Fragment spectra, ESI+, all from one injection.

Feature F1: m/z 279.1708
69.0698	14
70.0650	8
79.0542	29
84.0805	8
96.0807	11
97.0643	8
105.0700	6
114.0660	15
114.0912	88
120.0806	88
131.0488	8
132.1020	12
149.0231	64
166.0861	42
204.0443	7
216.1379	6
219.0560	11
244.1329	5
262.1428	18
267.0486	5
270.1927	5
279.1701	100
Tentative composition C15H23N2O3+. Retention time: 221 s.
Assigned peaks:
m/z 69.0698 C5H9+
m/z 70.0650 C4H8N+
m/z 79.0542 C6H7+
m/z 84.0805 C5H10N+ (C10H13NO3 lost)
m/z 96.0807 C6H10N+ (C9H13NO3 lost)
m/z 97.0643 C6H9O+ (C9H14N2O2 lost)
m/z 105.0700 C8H9+ (C7H14N2O3 lost)
m/z 114.0912 C6H12NO+ (C9H11NO2 lost)
m/z 120.0806 C8H10N+ (C7H13NO3 lost)
m/z 131.0488 C9H7O+ (C6H16N2O2 lost)
m/z 132.1020 C6H14NO2+ (C9H9NO lost)
m/z 149.0231 C8H5O3+ (C7H18N2 lost)
m/z 166.0861 C9H12NO2+ (C6H11NO lost)
m/z 216.1379 C14H18NO+ (CH5NO2 lost)
m/z 244.1329 C15H18NO2+ (H2O + NH3 lost)
m/z 262.1428 C15H20NO3+ (NH3 lost)
m/z 279.1701 C15H23N2O3+ precursor

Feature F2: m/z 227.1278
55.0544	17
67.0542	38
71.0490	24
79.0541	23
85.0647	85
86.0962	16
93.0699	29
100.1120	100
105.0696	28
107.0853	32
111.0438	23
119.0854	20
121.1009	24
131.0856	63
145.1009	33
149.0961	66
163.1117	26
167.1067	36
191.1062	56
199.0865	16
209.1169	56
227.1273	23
Mass differences fit H2O to 209.1169, 2 H2O to 191.1062, C2H4O2 to 167.1067, CH2O2 + H2O to 163.1117. Fragments with one fitting formula: 167.1067 C10H15O2+, 163.1117 C11H15O+, 149.0961 C10H13O+, 121.1009 C9H13+, 119.0854 C9H11+, 111.0438 C6H7O2+, 107.0853 C8H11+, 105.0696 C8H9+, 93.0699 C7H9+, 86.0962 C5H12N+, 85.0647 C5H9O+, 79.0541 C6H7+, 71.0490 C4H7O+, 67.0542 C5H7+, 55.0544 C4H7+. No confident formula. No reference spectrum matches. Retention time: 223 s.

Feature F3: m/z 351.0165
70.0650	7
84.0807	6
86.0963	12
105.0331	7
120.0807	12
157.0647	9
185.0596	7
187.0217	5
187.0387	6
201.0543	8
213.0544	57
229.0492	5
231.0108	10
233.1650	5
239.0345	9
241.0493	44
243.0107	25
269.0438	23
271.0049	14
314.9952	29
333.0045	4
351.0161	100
Mass differences fit 2 H2O to 314.9952. Fragments with one fitting formula: 120.0807 C8H10N+, 86.0963 C5H12N+, 84.0807 C5H10N+, 70.0650 C4H8N+. No confident formula. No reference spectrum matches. Retention time: 224 s.

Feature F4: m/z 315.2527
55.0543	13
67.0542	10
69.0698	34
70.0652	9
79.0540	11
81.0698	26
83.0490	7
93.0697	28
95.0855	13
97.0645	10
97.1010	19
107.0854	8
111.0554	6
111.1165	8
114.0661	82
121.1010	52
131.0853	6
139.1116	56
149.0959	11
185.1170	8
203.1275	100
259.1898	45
Likely Dibutyl sebacate, CCCCOC(=O)CCCCCCCCC(=O)OCCCC (C18H34O4, [M+H]+). Retention time: 225 s.
Assigned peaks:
m/z 55.0543 C4H7+
m/z 67.0542 C5H7+
m/z 69.0698 C5H9+
m/z 79.0540 C6H7+
m/z 81.0698 C6H9+
m/z 83.0490 C5H7O+
m/z 93.0697 C7H9+
m/z 95.0855 C7H11+
m/z 97.0645 C6H9O+
m/z 97.1010 C7H13+
m/z 107.0854 C8H11+
m/z 111.1165 C8H15+
m/z 121.1010 C9H13+ (C9H22O4 lost)
m/z 131.0853 C10H11+ (C8H24O4 lost)
m/z 139.1116 C9H15O+ (C9H20O3 lost)
m/z 149.0959 C10H13O+ (C8H22O3 lost)
m/z 185.1170 C10H17O3+ (C8H18O lost)
m/z 203.1275 C10H19O4+ (C8H16 lost)
m/z 259.1898 C14H27O4+ (*OC(=O)CCCCCCCCC(=O)OCCCC)
Chance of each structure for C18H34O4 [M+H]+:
89% Dibutyl sebacate, CCCCOC(=O)CCCCCCCCC(=O)OCCCC
11% not listed

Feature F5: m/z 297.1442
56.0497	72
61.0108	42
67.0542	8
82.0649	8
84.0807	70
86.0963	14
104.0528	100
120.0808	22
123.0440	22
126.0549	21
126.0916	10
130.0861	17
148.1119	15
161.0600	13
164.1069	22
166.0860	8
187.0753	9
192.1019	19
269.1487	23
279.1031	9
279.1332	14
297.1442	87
Tentative composition C14H21N2O5+. Retention time: 228 s.
Assigned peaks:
m/z 56.0497 C3H6N+
m/z 67.0542 C5H7+
m/z 82.0649 C5H8N+
m/z 84.0807 C5H10N+
m/z 86.0963 C5H12N+
m/z 120.0808 C8H10N+ (C6H11NO5 lost)
m/z 123.0440 C7H7O2+ (C7H14N2O3 lost)
m/z 126.0549 C6H8NO2+ (C8H13NO3 lost)
m/z 126.0916 C7H12NO+ (C7H9NO4 lost)
m/z 130.0861 C6H12NO2+ (C8H9NO3 lost)
m/z 148.1119 C10H14N+ (C4H7NO5 lost)
m/z 161.0600 C10H9O2+ (C4H12N2O3 lost)
m/z 164.1069 C10H14NO+ (C4H7NO4 lost)
m/z 166.0860 C9H12NO2+ (C5H9NO3 lost)
m/z 187.0753 C12H11O2+ (C2H10N2O3 lost)
m/z 192.1019 C11H14NO2+ (C3H7NO3 lost)
m/z 269.1487 C13H21N2O4+ (CO lost)
m/z 279.1332 C14H19N2O4+ (H2O lost)
m/z 297.1442 C14H21N2O5+ precursor

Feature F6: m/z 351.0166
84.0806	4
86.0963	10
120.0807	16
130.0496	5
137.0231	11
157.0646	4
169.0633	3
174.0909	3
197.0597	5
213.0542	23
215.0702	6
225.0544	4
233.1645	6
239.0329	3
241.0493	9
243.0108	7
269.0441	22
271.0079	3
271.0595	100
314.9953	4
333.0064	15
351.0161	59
Mass differences fit H2O to 333.0064, SO3 to 271.0595. Fragments with one fitting formula: 120.0807 C8H10N+, 86.0963 C5H12N+. No confident formula. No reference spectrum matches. Retention time: 230 s.

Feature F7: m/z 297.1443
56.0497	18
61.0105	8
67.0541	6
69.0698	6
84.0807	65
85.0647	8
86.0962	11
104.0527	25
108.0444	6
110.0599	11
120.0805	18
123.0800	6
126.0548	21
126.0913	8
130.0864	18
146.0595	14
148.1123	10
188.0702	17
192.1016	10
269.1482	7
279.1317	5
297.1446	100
Tentative composition C14H21N2O5+. Retention time: 232 s.
Assigned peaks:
m/z 56.0497 C3H6N+
m/z 67.0541 C5H7+
m/z 69.0698 C5H9+
m/z 84.0807 C5H10N+
m/z 85.0647 C5H9O+
m/z 86.0962 C5H12N+
m/z 108.0444 C6H6NO+ (C8H15NO4 lost)
m/z 110.0599 C6H8NO+ (C8H13NO4 lost)
m/z 120.0805 C8H10N+ (C6H11NO5 lost)
m/z 123.0800 C8H11O+ (C6H10N2O4 lost)
m/z 126.0548 C6H8NO2+ (C8H13NO3 lost)
m/z 126.0913 C7H12NO+ (C7H9NO4 lost)
m/z 130.0864 C6H12NO2+ (C8H9NO3 lost)
m/z 146.0595 C9H8NO+ (C5H13NO4 lost)
m/z 148.1123 C10H14N+ (C4H7NO5 lost)
m/z 188.0702 C11H10NO2+ (C3H11NO3 lost)
m/z 192.1016 C11H14NO2+ (C3H7NO3 lost)
m/z 269.1482 C13H21N2O4+ (CO lost)
m/z 297.1446 C14H21N2O5+ precursor

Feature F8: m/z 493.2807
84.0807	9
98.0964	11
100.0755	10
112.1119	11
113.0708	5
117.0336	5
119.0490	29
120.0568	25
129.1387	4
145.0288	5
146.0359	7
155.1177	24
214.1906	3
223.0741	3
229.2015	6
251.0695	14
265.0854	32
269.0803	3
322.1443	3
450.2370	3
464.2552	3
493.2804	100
Ion C28H37N4O4+, likely [M+H]+ of C28H36N4O4; structure open. Retention time: 233 s.
Assigned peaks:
m/z 84.0807 C5H10N+
m/z 98.0964 C6H12N+
m/z 100.0755 C5H10NO+
m/z 112.1119 C7H14N+
m/z 113.0708 C5H9N2O+
m/z 117.0336 C8H5O+
m/z 119.0490 C8H7O+
m/z 120.0568 C8H8O+•
m/z 129.1387 C7H17N2+
m/z 145.0288 C9H5O2+
m/z 146.0359 C9H6O2+•
m/z 155.1177 C8H15N2O+
m/z 214.1906 C11H24N3O+
m/z 229.2015 C11H25N4O+
m/z 251.0695 C16H11O3+
m/z 265.0854 C17H13O3+
m/z 269.0803 C16H13O4+
m/z 322.1443 C20H20NO3+ (C8H17N3O lost)
m/z 450.2370 C26H32N3O4+ (C2H5N lost)
m/z 464.2552 C27H34N3O4+ (CH3N lost)
m/z 493.2804 C28H37N4O4+ precursor
Chance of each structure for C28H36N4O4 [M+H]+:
24% O=C1C2c3cc(ccc3OC2c2ccc(O)cc2)C2CC(O)=NCCCN1CCCCNCCCN2
20% O=C1CC2NCCCNCCCCN(CCCN1)C(=O)C=Cc1ccc(O)c(c1)Oc1ccc2cc1
6% O=C1CC2NCCCNCCCCN(CCCN1)C(=O)C1c3c(cccc32)OC1c1ccc(O)cc1
3% O=C1CC2NCCCCNCCCN(CCCN1)C(=O)C1c3cc2ccc3OC1c1ccc(O)cc1
47% not listed

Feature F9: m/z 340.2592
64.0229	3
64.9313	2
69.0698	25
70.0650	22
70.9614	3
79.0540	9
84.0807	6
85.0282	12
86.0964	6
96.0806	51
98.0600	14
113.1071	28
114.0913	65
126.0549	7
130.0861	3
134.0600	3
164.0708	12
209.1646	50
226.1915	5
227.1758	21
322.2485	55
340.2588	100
Likely O=C1CCCCCNC(=O)CCCCCNC(=O)CCCCCN1 (C18H33N3O3, [M+H]+). Retention time: 233 s.
Assigned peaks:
m/z 69.0698 C5H9+
m/z 70.0650 C4H8N+
m/z 79.0540 C6H7+
m/z 84.0807 C5H10N+
m/z 85.0282 C4H5O2+
m/z 86.0964 C5H12N+
m/z 96.0806 C6H10N+
m/z 98.0600 C5H8NO+
m/z 113.1071 C6H13N2+
m/z 114.0913 C6H12NO+
m/z 126.0549 C6H8NO2+
m/z 130.0861 C6H12NO2+
m/z 134.0600 C8H8NO+
m/z 164.0708 C9H10NO2+ (C9H24N2O lost)
m/z 209.1646 C12H21N2O+ (C6H13NO2 lost)
m/z 226.1915 C12H24N3O+ (C6H10O2 lost)
m/z 227.1758 C12H23N2O2+ (C6H11NO lost)
m/z 322.2485 C18H32N3O2+ (H2O lost)
m/z 340.2588 C18H34N3O3+ precursor
Chance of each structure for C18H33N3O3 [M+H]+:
73% O=C1CCCCCNC(=O)CCCCCNC(=O)CCCCCN1
27% not listed

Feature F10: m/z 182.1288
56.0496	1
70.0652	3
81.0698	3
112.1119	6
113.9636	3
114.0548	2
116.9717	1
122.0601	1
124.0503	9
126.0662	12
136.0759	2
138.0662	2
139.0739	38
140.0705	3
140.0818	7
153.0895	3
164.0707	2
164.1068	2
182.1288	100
Ion C9H16N3O+, likely [M+H]+ of C9H15N3O; structure open. Retention time: 234 s.
Assigned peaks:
m/z 70.0652 C4H8N+ (C5H8N2O lost)
m/z 81.0698 C6H9+ (C3H7N3O lost)
m/z 112.1119 C7H14N+ (C2H2N2O lost)
m/z 124.0503 C5H6N3O+ (C4H10 lost)
m/z 126.0662 C5H8N3O+ (C4H8 lost)
m/z 136.0759 C8H10NO+ (CH6N2 lost)
m/z 138.0662 C6H8N3O+ (C3H8 lost)
m/z 139.0739 C6H9N3O+•
m/z 140.0818 C6H10N3O+ (C3H6 lost)
m/z 182.1288 C9H16N3O+ precursor

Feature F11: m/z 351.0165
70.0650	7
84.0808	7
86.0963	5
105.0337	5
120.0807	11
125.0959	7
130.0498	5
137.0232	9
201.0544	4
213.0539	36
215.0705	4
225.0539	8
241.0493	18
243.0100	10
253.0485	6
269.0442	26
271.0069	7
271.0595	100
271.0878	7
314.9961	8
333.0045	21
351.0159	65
Mass differences fit SO3 to 271.0595. Fragments with one fitting formula: 130.0498 C5H8NO3+, 125.0959 C8H13O+, 120.0807 C8H10N+, 86.0963 C5H12N+, 84.0808 C5H10N+, 70.0650 C4H8N+. No confident formula. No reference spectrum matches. Retention time: 234 s.

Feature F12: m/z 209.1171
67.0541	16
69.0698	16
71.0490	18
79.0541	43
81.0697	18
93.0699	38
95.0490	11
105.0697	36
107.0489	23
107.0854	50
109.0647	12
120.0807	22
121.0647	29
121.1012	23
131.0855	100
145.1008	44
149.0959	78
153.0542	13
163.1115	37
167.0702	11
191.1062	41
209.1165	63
Mass differences fit H2O to 191.1062, CH2O2 to 163.1115, C2H4O2 to 149.0959, CH2O2 + H2O to 145.1008. Fragments with one fitting formula: 167.0702 C9H11O3+, 163.1115 C11H15O+, 153.0542 C8H9O3+, 149.0959 C10H13O+, 145.1008 C11H13+, 131.0855 C10H11+, 121.1012 C9H13+, 121.0647 C8H9O+, 109.0647 C7H9O+, 107.0854 C8H11+, 107.0489 C7H7O+, 105.0697 C8H9+, 95.0490 C6H7O+, 93.0699 C7H9+, 81.0697 C6H9+, 79.0541 C6H7+, 71.0490 C4H7O+, 69.0698 C5H9+, 67.0541 C5H7+. No confident formula. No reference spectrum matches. Retention time: 234 s.

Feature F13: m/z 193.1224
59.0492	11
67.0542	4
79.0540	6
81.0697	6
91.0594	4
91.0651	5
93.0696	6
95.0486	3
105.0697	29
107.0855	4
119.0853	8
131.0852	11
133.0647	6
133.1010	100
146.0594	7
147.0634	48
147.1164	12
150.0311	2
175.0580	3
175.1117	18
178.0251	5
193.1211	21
Likely Jasmonic acid, CCC=CCC1C(=O)CCC1CC(=O)O (C12H18O3, [M+H-H2O]+). Retention time: 235 s.
Assigned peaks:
m/z 59.0492 C3H7O+ (C9H10O lost)
m/z 67.0542 C5H7+ (C7H10O2 lost)
m/z 79.0540 C6H7+ (C6H10O2 lost)
m/z 81.0697 C6H9+ (C6H8O2 lost)
m/z 93.0696 C7H9+ (C5H8O2 lost)
m/z 105.0697 C8H9+ (C4H8O2 lost)
m/z 107.0855 C8H11+ (C4H6O2 lost)
m/z 119.0853 C9H11+ (C3H6O2 lost)
m/z 131.0852 C10H11+ (C2H6O2 lost)
m/z 133.0647 C9H9O+ (C3H8O lost)
m/z 133.1010 C10H13+ (C2H4O2 lost)
m/z 147.1164 C11H15+ (CH2O2 lost)
m/z 175.1117 C12H15O+ (H2O lost)
m/z 193.1211 C12H17O2+ precursor
Chance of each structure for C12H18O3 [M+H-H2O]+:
75% Jasmonic acid, CCC=CCC1C(=O)CCC1CC(=O)O
25% not listed

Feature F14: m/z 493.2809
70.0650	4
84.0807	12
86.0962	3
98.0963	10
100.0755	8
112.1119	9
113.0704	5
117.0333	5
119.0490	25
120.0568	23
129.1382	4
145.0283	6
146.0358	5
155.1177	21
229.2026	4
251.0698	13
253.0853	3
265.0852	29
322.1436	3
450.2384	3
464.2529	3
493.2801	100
Ion C28H37N4O4+, likely [M+H]+ of C28H36N4O4; structure open. Retention time: 237 s.
Assigned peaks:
m/z 70.0650 C4H8N+
m/z 84.0807 C5H10N+
m/z 86.0962 C5H12N+
m/z 98.0963 C6H12N+
m/z 100.0755 C5H10NO+
m/z 112.1119 C7H14N+
m/z 113.0704 C5H9N2O+
m/z 117.0333 C8H5O+
m/z 119.0490 C8H7O+
m/z 120.0568 C8H8O+•
m/z 129.1382 C7H17N2+
m/z 145.0283 C9H5O2+
m/z 146.0358 C9H6O2+•
m/z 155.1177 C8H15N2O+
m/z 229.2026 C11H25N4O+
m/z 251.0698 C16H11O3+
m/z 253.0853 C16H13O3+
m/z 265.0852 C17H13O3+
m/z 322.1436 C20H20NO3+ (C8H17N3O lost)
m/z 450.2384 C26H32N3O4+ (C2H5N lost)
m/z 464.2529 C27H34N3O4+ (CH3N lost)
m/z 493.2801 C28H37N4O4+ precursor
Chance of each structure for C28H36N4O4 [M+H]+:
24% O=C1C2c3cc(ccc3OC2c2ccc(O)cc2)C2CC(O)=NCCCN1CCCCNCCCN2
20% O=C1CC2NCCCNCCCCN(CCCN1)C(=O)C=Cc1ccc(O)c(c1)Oc1ccc2cc1
6% O=C1CC2NCCCNCCCCN(CCCN1)C(=O)C1c3c(cccc32)OC1c1ccc(O)cc1
3% O=C1CC2NCCCCNCCCN(CCCN1)C(=O)C1c3cc2ccc3OC1c1ccc(O)cc1
47% not listed

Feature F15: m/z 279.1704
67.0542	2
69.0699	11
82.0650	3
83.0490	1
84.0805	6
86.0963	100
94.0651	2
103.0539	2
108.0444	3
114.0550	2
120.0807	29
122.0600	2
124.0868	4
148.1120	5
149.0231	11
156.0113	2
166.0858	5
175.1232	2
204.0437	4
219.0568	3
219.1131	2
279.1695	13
[M+H]+ of C15H22N2O3; a weak lead is H-Leu-Phe-OH, CC(C)CC(N)C(=O)NC(Cc1ccccc1)C(=O)O or something close to it. Retention time: 237 s.
Assigned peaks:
m/z 69.0699 C5H9+
m/z 84.0805 C5H10N+ (C10H13NO3 lost)
m/z 86.0963 C5H12N+ (C10H11NO3 lost)
m/z 120.0807 C8H10N+ (C7H13NO3 lost)
m/z 148.1120 C10H14N+ (C5H9NO3 lost)
m/z 149.0231 C8H5O3+ (C7H18N2 lost)
m/z 166.0858 C9H12NO2+ (C6H11NO lost)
m/z 279.1695 C15H23N2O3+ precursor
Chance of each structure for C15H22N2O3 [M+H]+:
50% H-Leu-Phe-OH, CC(C)CC(N)C(=O)NC(Cc1ccccc1)C(=O)O
6% H-Ile-Phe, CCC(C)C(N)C(=O)NC(Cc1ccccc1)C(=O)O
44% not listed

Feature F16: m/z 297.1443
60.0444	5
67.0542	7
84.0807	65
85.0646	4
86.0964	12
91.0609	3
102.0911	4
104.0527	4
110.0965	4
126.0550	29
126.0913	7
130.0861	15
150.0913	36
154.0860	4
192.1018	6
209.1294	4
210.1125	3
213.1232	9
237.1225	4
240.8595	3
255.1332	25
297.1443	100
Ion C14H21N2O5+, likely [M+H]+ of C14H20N2O5; structure open. Class: Carboxylic acids and derivatives. Retention time: 240 s.
Assigned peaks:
m/z 60.0444 C2H6NO+
m/z 67.0542 C5H7+
m/z 84.0807 C5H10N+
m/z 85.0646 C5H9O+
m/z 86.0964 C5H12N+
m/z 102.0911 C5H12NO+ (C9H9NO4 lost)
m/z 110.0965 C7H12N+ (C7H9NO5 lost)
m/z 126.0550 C6H8NO2+ (C8H13NO3 lost)
m/z 126.0913 C7H12NO+ (C7H9NO4 lost)
m/z 130.0861 C6H12NO2+ (C8H9NO3 lost)
m/z 150.0913 C9H12NO+ (C5H9NO4 lost)
m/z 154.0860 C8H12NO2+ (C6H9NO3 lost)
m/z 192.1018 C11H14NO2+ (C3H7NO3 lost)
m/z 210.1125 C11H16NO3+ (C3H5NO2 lost)
m/z 213.1232 C10H17N2O3+ (C4H4O2 lost)
m/z 237.1225 C12H17N2O3+ (C2H4O2 lost)
m/z 255.1332 C12H19N2O4+ (C2H2O lost)
m/z 297.1443 C14H21N2O5+ precursor
Chance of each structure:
15% CC(=O)NC(CCCCn1cc(O)c(=O)cc1C)C(=O)O as [M+H]+ (in silico)
3% CC(=O)NC(CCCCN1C(C)=C(O)C(=O)C1(C)O)C(=O)O as [M+H-H2O]+
82% not listed

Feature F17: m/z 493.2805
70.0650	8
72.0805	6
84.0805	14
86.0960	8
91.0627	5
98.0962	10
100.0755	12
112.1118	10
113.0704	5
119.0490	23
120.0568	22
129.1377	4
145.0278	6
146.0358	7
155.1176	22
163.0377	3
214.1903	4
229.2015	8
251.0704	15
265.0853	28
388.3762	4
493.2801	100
Ion C28H37N4O4+, likely [M+H]+ of C28H36N4O4; structure open. Retention time: 240 s.
Assigned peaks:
m/z 70.0650 C4H8N+
m/z 72.0805 C4H10N+
m/z 84.0805 C5H10N+
m/z 86.0960 C5H12N+
m/z 98.0962 C6H12N+
m/z 100.0755 C5H10NO+
m/z 112.1118 C7H14N+
m/z 113.0704 C5H9N2O+
m/z 119.0490 C8H7O+
m/z 120.0568 C8H8O+•
m/z 129.1377 C7H17N2+
m/z 145.0278 C9H5O2+
m/z 146.0358 C9H6O2+•
m/z 155.1176 C8H15N2O+
m/z 163.0377 C7H5N3O2+•
m/z 214.1903 C11H24N3O+
m/z 229.2015 C11H25N4O+
m/z 251.0704 C16H11O3+
m/z 265.0853 C17H13O3+
m/z 493.2801 C28H37N4O4+ precursor
Chance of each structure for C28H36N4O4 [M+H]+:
24% O=C1C2c3cc(ccc3OC2c2ccc(O)cc2)C2CC(O)=NCCCN1CCCCNCCCN2
20% O=C1CC2NCCCNCCCCN(CCCN1)C(=O)C=Cc1ccc(O)c(c1)Oc1ccc2cc1
6% O=C1CC2NCCCNCCCCN(CCCN1)C(=O)C1c3c(cccc32)OC1c1ccc(O)cc1
3% O=C1CC2NCCCCNCCCN(CCCN1)C(=O)C1c3cc2ccc3OC1c1ccc(O)cc1
47% not listed

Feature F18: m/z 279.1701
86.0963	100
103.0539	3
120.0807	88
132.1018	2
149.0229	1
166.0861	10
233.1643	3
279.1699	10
[M+H]+ of C15H22N2O3; a weak lead is H-Leu-Phe-OH, CC(C)CC(N)C(=O)NC(Cc1ccccc1)C(=O)O or something close to it. Class: Carboxylic acids and derivatives. Retention time: 241 s.
Assigned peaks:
m/z 86.0963 C5H12N+ (C10H11NO3 lost)
m/z 120.0807 C8H10N+ (C7H13NO3 lost)
m/z 166.0861 C9H12NO2+ (C6H11NO lost)
m/z 279.1699 C15H23N2O3+ precursor
Chance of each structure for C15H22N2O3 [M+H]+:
53% H-Leu-Phe-OH, CC(C)CC(N)C(=O)NC(Cc1ccccc1)C(=O)O
6% H-Ile-Phe, CCC(C)C(N)C(=O)NC(Cc1ccccc1)C(=O)O
41% not listed

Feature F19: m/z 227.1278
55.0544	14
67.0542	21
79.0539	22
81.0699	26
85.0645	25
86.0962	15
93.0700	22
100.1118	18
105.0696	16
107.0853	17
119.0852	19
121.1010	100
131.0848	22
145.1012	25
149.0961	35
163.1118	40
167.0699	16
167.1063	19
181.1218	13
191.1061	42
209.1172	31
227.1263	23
Mass differences fit H2O to 209.1172, 2 H2O to 191.1061, CH2O2 + H2O to 163.1118, C6H10O4 to 81.0699. Fragments with one fitting formula: 163.1118 C11H15O+, 149.0961 C10H13O+, 121.1010 C9H13+, 119.0852 C9H11+, 107.0853 C8H11+, 105.0696 C8H9+, 93.0700 C7H9+, 86.0962 C5H12N+, 85.0645 C5H9O+, 81.0699 C6H9+, 79.0539 C6H7+, 67.0542 C5H7+, 55.0544 C4H7+. No confident formula. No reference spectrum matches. Retention time: 244 s.

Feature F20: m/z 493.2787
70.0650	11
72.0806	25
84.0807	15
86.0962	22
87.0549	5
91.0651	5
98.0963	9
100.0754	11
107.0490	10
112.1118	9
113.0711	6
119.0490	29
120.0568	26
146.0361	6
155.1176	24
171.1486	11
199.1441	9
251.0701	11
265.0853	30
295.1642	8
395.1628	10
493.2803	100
Tentative composition C28H37N4O4+. Retention time: 244 s.
Assigned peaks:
m/z 70.0650 C4H8N+
m/z 72.0806 C4H10N+
m/z 84.0807 C5H10N+
m/z 86.0962 C5H12N+
m/z 87.0549 C3H7N2O+
m/z 98.0963 C6H12N+
m/z 100.0754 C5H10NO+
m/z 107.0490 C7H7O+
m/z 112.1118 C7H14N+
m/z 113.0711 C5H9N2O+
m/z 119.0490 C8H7O+
m/z 120.0568 C8H8O+•
m/z 146.0361 C9H6O2+•
m/z 155.1176 C8H15N2O+
m/z 171.1486 C9H19N2O+
m/z 199.1441 C10H19N2O2+
m/z 251.0701 C16H11O3+
m/z 265.0853 C17H13O3+
m/z 295.1642 C15H23N2O4+ (C13H14N2 lost)
m/z 493.2803 C28H37N4O4+ precursor
Chance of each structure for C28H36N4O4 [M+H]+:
18% O=C1C2c3cc(ccc3OC2c2ccc(O)cc2)C2CC(O)=NCCCN1CCCCNCCCN2
14% O=C1CC2NCCCNCCCCN(CCCN1)C(=O)C=Cc1ccc(O)c(c1)Oc1ccc2cc1
4% O=C1CC2NCCCNCCCCN(CCCN1)C(=O)C1c3c(cccc32)OC1c1ccc(O)cc1
64% not listed

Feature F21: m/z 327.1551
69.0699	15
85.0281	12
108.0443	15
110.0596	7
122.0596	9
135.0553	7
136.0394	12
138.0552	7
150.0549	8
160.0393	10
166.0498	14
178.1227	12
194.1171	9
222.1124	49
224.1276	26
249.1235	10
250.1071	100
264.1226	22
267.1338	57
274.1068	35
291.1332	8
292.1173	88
Ion C15H23N2O6+, likely [M+H]+ of C15H22N2O6; structure open. Retention time: 248 s.
Assigned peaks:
m/z 69.0699 C5H9+
m/z 85.0281 C4H5O2+
m/z 108.0443 C6H6NO+
m/z 110.0596 C6H8NO+
m/z 122.0596 C7H8NO+
m/z 135.0553 C7H7N2O+ (C8H16O5 lost)
m/z 136.0394 C7H6NO2+ (C8H17NO4 lost)
m/z 138.0552 C7H8NO2+ (C8H15NO4 lost)
m/z 150.0549 C8H8NO2+ (C7H15NO4 lost)
m/z 160.0393 C9H6NO2+ (C6H17NO4 lost)
m/z 166.0498 C8H8NO3+ (C7H15NO3 lost)
m/z 178.1227 C11H16NO+ (C4H7NO5 lost)
m/z 194.1171 C11H16NO2+ (C4H7NO4 lost)
m/z 222.1124 C12H16NO3+ (C3H7NO3 lost)
m/z 224.1276 C12H18NO3+ (C3H5NO3 lost)
m/z 249.1235 C13H17N2O3+ (C2H6O3 lost)
m/z 250.1071 C13H16NO4+ (C2H7NO2 lost)
m/z 264.1226 C14H18NO4+ (CH5NO2 lost)
m/z 267.1338 C13H19N2O4+ (C2H4O2 lost)
m/z 274.1068 C15H16NO4+ (2 H2O + NH3 lost)
m/z 291.1332 C15H19N2O4+ (2 H2O lost)
m/z 292.1173 C15H18NO5+ (H2O + NH3 lost)

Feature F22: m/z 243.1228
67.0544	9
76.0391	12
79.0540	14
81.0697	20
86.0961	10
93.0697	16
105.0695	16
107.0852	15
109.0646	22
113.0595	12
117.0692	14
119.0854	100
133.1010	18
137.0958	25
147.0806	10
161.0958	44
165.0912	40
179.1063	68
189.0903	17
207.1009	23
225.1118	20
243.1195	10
Ion C12H19O5+, likely [M+H]+ of C12H18O5; structure open. Retention time: 249 s.
Assigned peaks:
m/z 67.0544 C5H7+ (C7H12O5 lost)
m/z 79.0540 C6H7+ (C6H12O5 lost)
m/z 81.0697 C6H9+ (C6H10O5 lost)
m/z 93.0697 C7H9+ (C5H10O5 lost)
m/z 105.0695 C8H9+ (C4H10O5 lost)
m/z 107.0852 C8H11+ (C4H8O5 lost)
m/z 109.0646 C7H9O+ (C5H10O4 lost)
m/z 113.0595 C6H9O2+ (C6H10O3 lost)
m/z 117.0692 C9H9+ (C3H10O5 lost)
m/z 119.0854 C9H11+ (C3H8O5 lost)
m/z 133.1010 C10H13+ (C2H6O5 lost)
m/z 137.0958 C9H13O+ (C3H6O4 lost)
m/z 147.0806 C10H11O+ (C2H8O4 lost)
m/z 161.0958 C11H13O+ (CH6O4 lost)
m/z 165.0912 C10H13O2+ (C2H6O3 lost)
m/z 179.1063 C11H15O2+ (CH2O2 + H2O lost)
m/z 189.0903 C12H13O2+ (3 H2O lost)
m/z 207.1009 C12H15O3+ (2 H2O lost)
m/z 225.1118 C12H17O4+ (H2O lost)
m/z 243.1195 C12H19O5+ precursor

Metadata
Organism: Mus musculus
Mass spectrometer: Q Exactive
Run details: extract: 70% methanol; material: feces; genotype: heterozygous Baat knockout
Dataset: BAAT knockout mouse metabolome
Keywords: Mouse, bile acid, BAAT
